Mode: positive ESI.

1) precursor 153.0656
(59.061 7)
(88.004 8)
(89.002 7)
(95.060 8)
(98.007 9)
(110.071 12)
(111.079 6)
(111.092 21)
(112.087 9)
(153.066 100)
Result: Composition C7H9N2O2+; not identified further. This scan alone may not settle the call. Elutes at 10.6 min.

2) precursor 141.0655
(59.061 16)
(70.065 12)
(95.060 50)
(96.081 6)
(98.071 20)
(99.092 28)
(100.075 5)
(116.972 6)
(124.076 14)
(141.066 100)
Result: Ion C6H9N2O2+, likely [M+H]+ of C6H8N2O2; structure open. Elutes at 10.6 min.

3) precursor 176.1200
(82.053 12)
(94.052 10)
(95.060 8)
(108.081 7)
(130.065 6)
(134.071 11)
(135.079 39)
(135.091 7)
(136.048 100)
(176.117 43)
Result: Ion C10H14N3+, likely [M+H]+ of C10H13N3; structure open. Elutes at 10.7 min.

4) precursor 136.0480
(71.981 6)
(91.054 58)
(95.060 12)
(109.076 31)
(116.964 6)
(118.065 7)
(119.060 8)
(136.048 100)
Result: Formula: undetermined. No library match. Elutes at 10.8 min.

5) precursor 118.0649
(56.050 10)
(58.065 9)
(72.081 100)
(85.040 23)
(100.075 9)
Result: Composition C8H8N+; not identified further. This scan alone may not settle the call. Much of the strong signal is not assigned to this ion. Elutes at 10.8 min.

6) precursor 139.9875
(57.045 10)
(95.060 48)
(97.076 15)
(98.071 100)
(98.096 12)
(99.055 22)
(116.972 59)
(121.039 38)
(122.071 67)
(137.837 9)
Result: Formula: undetermined. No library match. Elutes at 10.9 min.

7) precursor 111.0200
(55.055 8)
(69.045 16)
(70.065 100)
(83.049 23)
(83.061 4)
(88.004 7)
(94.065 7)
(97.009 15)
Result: Formula: undetermined. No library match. Elutes at 11.0 min.

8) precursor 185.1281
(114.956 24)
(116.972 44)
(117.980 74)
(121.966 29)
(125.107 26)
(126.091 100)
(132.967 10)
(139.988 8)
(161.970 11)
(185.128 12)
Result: [M+H]+ of C9H16N2O2; best candidate, uncertain: N-[3-(2-oxopyrrolidin-1-yl)propyl]acetamide, CC(=O)NCCCN1CCCC1=O. Much of the strong signal is not assigned to this ion. Elutes at 11.0 min.

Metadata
Organism or sample type: Homo sapiens
MS platform: Q Exactive
Preparation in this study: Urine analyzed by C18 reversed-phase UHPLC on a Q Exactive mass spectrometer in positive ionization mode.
Clinical group: type 1 diabetes
Method: C18 RP-UHPLC positive mode, Q Exactive
Material: urine
Project: SEED Grants - - Urine
Accession: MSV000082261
